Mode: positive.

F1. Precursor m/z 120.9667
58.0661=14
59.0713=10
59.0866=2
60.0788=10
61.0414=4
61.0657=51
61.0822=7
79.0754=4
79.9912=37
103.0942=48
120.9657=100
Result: Not annotated. Retention time: 22 s.

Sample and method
Organism or sample type: Mus musculus
Method: positive ion mode
Health: control
Material: Kidney
Genotype: db/m control
Data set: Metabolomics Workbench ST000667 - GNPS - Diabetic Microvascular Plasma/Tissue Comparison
Tags: Metabolomics Workbench, ST000667, MS analysis
